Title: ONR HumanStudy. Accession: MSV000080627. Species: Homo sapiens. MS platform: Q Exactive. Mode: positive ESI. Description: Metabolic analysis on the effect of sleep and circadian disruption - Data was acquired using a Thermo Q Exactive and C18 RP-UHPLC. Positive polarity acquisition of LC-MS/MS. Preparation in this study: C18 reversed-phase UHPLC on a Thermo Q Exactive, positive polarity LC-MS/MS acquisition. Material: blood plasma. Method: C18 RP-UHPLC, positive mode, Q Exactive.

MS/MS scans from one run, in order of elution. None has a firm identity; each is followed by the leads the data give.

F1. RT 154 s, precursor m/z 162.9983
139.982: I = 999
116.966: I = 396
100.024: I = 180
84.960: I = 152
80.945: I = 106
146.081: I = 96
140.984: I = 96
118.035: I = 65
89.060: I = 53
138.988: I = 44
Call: Reads as inorganic or metal-containing ion. A better scan would help confirm this.

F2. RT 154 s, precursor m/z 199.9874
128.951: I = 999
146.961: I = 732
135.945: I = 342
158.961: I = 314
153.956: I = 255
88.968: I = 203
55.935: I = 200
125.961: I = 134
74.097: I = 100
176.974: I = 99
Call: Reads as inorganic or metal-containing ion.

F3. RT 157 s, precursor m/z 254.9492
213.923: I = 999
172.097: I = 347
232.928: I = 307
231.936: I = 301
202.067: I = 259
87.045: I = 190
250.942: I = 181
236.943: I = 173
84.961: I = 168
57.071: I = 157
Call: Reads as inorganic or metal-containing ion.

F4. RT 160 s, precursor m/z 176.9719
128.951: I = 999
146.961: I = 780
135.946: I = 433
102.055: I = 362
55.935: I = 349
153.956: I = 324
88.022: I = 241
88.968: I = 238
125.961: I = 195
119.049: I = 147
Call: Reads as inorganic or metal-containing ion.

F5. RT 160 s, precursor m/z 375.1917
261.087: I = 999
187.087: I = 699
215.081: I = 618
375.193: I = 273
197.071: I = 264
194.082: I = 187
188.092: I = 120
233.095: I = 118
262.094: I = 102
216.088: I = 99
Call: Ion formula probably C20H27N2O5+. A better scan would help confirm this.
Peak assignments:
  375.193 = C20H27N2O5+ (precursor)
  262.094 = C13H14N2O4+•
  261.087 = C13H13N2O4+ (loss of C7H14O)
  233.095 = C17H13O+ (loss of C3H14N2O4)
  215.081 = C12H11N2O2+ (loss of C8H16O3)
  197.071 = C12H9N2O+ (loss of C8H18O4)
  194.082 = C10H12NO3+ (loss of C10H15NO2)
  187.087 = C11H11N2O+ (loss of C9H16O4)
Ranked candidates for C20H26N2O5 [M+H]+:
  CC(C)CC1(C(=O)O)NC(c2ccccc2O)C2C(=O)N(C(C)C)C(=O)C21 (12%)
  none of these (88%)

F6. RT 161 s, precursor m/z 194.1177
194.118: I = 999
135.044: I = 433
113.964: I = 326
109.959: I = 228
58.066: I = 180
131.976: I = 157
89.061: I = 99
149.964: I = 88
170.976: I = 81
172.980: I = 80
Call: The ion is C11H16NO2+.

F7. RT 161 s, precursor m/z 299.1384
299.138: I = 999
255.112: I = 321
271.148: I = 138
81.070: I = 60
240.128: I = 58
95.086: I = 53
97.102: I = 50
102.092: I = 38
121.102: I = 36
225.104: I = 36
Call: Ion formula probably C17H19N2O3+. A better scan would help confirm this.
Peak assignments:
  299.138 = C17H19N2O3+ (precursor)
  255.112 = C15H15N2O2+ (loss of C2H4O)
  121.102 = C9H13+ (loss of C8H6N2O3)
  102.092 = C5H12NO+ (loss of C12H7NO2)
  97.102 = C7H13+
  95.086 = C7H11+
  81.070 = C6H9+

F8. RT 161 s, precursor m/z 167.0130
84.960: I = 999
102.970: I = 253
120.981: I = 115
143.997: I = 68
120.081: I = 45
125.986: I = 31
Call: Reads as inorganic or metal-containing ion.
